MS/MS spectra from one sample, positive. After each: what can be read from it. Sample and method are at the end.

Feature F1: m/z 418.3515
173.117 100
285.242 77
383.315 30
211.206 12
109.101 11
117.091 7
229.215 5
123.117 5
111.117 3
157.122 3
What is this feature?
Low-mass fragments fit 117.091 C6H13O2+, 109.101 C8H13+. It comes off at 446 s.

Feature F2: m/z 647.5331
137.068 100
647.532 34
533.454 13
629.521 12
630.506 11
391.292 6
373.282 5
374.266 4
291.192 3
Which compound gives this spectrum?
Not annotated. It comes off at 447 s.

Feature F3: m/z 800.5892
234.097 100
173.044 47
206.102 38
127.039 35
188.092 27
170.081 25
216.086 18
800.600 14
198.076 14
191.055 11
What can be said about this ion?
Low-mass fragments fit 127.039 C6H7O3+. It comes off at 450 s.

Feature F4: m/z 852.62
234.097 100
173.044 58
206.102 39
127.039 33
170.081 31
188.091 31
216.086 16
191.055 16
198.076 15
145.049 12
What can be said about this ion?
Low-mass fragments fit 127.039 C6H7O3+. It comes off at 462 s.

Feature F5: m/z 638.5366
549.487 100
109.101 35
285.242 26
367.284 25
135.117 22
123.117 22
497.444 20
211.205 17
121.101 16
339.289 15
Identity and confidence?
Low-mass fragments fit 135.117 C10H15+, 123.117 C9H15+, 121.101 C9H13+, 109.101 C8H13+. It comes off at 469 s.

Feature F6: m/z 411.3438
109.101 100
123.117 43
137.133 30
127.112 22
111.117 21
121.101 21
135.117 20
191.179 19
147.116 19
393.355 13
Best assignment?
Low-mass fragments fit 147.116 C11H15+, 137.133 C10H17+, 135.117 C10H15+, 127.112 C8H15O+, 123.117 C9H15+, 121.101 C9H13+, 111.117 C8H15+, 109.101 C8H13+. It comes off at 471 s.

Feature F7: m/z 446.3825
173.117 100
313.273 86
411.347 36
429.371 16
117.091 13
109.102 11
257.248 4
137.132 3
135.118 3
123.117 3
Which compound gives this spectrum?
Low-mass fragments fit 117.091 C6H13O2+, 109.102 C8H13+. It comes off at 472 s.

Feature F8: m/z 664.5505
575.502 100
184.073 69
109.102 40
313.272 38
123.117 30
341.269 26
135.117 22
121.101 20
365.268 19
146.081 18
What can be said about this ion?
Low-mass fragments fit 146.081 C6H12NO3+, 135.117 C10H15+, 123.117 C9H15+, 121.101 C9H13+, 109.102 C8H13+. It comes off at 475 s.

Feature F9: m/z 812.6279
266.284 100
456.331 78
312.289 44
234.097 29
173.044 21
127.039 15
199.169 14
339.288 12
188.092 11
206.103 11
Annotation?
Low-mass fragments fit 127.039 C6H7O3+. It comes off at 481 s.

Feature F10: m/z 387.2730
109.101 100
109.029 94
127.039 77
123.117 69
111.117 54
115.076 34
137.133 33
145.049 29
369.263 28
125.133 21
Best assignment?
Low-mass fragments fit 137.133 C10H17+, 127.039 C6H7O3+, 125.133 C9H17+, 123.117 C9H15+, 115.076 C6H11O2+, 111.117 C8H15+, 109.101 C8H13+, 109.029 C6H5O2+. It comes off at 484 s.

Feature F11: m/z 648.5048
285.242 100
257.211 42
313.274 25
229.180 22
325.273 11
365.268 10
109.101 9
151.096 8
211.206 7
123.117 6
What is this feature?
Low-mass fragments fit 123.117 C9H15+, 109.101 C8H13+. It comes off at 488 s.

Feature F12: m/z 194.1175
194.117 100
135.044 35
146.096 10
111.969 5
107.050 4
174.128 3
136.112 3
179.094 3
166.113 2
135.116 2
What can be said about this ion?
Low-mass fragments fit 146.096 C10H12N+, 136.112 C9H14N+, 135.116 C10H15+, 107.050 C7H7O+. It comes off at 489 s.

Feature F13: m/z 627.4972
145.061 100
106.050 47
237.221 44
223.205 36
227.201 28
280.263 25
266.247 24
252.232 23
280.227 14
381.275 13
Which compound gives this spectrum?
Low-mass fragments fit 145.061 C5H9N2O3+, 106.050 C3H8NO3+. It comes off at 491 s.

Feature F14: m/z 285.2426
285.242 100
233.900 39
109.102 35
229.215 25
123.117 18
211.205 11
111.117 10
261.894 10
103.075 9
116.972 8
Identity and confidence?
Low-mass fragments fit 123.117 C9H15+, 111.117 C8H15+, 109.102 C8H13+, 103.075 C5H11O2+. It comes off at 492 s.

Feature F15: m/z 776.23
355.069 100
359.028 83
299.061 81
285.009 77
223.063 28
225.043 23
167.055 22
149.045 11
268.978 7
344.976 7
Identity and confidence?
Likely siloxane background ion. Estimated probability 0.95. It comes off at 494 s.

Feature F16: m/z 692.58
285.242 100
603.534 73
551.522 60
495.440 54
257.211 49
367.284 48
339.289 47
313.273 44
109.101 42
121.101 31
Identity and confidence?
Low-mass fragments fit 121.101 C9H13+, 109.101 C8H13+. It comes off at 495 s.

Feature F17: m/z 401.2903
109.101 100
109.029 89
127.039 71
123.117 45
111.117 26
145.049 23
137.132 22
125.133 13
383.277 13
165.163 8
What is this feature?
Low-mass fragments fit 165.163 C12H21+, 137.132 C10H17+, 127.039 C6H7O3+, 125.133 C9H17+, 123.117 C9H15+, 111.117 C8H15+, 109.101 C8H13+, 109.029 C6H5O2+. It comes off at 496 s.

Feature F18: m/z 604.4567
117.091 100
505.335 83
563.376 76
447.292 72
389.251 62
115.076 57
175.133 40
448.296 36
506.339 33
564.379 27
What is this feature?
Low-mass fragments fit 117.091 C6H13O2+, 115.076 C6H11O2+. It comes off at 496 s.

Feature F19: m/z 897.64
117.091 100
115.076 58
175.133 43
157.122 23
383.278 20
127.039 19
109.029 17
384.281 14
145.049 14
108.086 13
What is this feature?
Low-mass fragments fit 157.122 C9H17O2+, 127.039 C6H7O3+, 117.091 C6H13O2+, 115.076 C6H11O2+, 109.029 C6H5O2+. It comes off at 497 s.

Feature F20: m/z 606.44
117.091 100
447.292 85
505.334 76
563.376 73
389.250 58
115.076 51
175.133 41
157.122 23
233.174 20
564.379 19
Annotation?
Low-mass fragments fit 117.091 C6H13O2+, 115.076 C6H11O2+. It comes off at 499 s.

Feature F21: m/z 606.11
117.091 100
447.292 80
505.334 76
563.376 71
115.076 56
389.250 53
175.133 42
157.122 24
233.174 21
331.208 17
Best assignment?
Low-mass fragments fit 117.091 C6H13O2+, 115.076 C6H11O2+. It comes off at 499 s.

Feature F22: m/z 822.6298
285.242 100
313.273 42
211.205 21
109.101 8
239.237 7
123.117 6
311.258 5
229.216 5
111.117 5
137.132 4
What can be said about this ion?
Low-mass fragments fit 123.117 C9H15+, 109.101 C8H13+. It comes off at 500 s.

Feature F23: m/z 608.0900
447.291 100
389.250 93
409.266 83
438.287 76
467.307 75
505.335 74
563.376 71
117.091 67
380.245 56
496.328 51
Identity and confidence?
Low-mass fragments fit 117.091 C6H13O2+. It comes off at 501 s.

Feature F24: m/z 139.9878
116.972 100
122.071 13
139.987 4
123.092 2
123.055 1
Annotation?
Likely inorganic or metal-containing ion. Estimated probability 0.65. It comes off at 502 s.

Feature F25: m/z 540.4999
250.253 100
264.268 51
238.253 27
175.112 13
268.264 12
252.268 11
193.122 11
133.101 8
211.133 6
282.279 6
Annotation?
Low-mass fragments fit 133.101 C10H13+. It comes off at 503 s.

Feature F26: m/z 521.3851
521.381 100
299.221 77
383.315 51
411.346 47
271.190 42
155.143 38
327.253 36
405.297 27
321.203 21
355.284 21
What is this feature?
Not annotated. It comes off at 504 s.

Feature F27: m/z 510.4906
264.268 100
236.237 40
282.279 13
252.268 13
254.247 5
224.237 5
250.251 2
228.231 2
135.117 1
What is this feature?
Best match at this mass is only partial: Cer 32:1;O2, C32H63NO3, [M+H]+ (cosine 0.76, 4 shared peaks). It comes off at 504 s.

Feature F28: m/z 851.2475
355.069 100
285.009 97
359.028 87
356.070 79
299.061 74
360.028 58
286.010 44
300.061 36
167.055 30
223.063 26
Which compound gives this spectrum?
Likely siloxane background ion. Estimated probability 0.95. It comes off at 509 s.

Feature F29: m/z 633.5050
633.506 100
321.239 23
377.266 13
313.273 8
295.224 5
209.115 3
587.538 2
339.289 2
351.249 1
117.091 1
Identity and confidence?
Unknown. It comes off at 511 s.

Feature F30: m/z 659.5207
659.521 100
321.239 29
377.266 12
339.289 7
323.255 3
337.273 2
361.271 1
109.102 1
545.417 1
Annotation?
Unassigned. It comes off at 511 s.

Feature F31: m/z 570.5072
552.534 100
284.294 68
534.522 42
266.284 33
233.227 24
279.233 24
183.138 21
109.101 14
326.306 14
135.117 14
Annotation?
Low-mass fragments fit 135.117 C10H15+, 109.101 C8H13+. It comes off at 514 s.

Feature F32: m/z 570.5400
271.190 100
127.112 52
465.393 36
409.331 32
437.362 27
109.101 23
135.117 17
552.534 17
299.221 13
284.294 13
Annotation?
Low-mass fragments fit 135.117 C10H15+, 127.112 C8H15O+, 109.101 C8H13+. It comes off at 519 s.

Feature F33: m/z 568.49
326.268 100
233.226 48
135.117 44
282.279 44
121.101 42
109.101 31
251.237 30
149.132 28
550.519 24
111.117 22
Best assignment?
Low-mass fragments fit 149.132 C11H17+, 135.117 C10H15+, 121.101 C9H13+, 111.117 C8H15+, 109.101 C8H13+. It comes off at 520 s.

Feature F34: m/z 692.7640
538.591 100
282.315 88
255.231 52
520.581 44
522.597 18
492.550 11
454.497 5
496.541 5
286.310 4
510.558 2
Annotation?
Likely inorganic or metal-containing ion. Estimated probability 0.80. It comes off at 526 s.

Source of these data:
Organisms in the study include: Homo sapiens, Felis catus
MS platform: qExactive
Study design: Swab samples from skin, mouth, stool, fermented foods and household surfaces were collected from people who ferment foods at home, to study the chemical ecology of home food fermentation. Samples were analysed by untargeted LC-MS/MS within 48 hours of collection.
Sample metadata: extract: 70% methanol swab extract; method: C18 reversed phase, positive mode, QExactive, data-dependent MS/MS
Title: Fermentation Festival Samples GNPS
Keywords: Fermentation
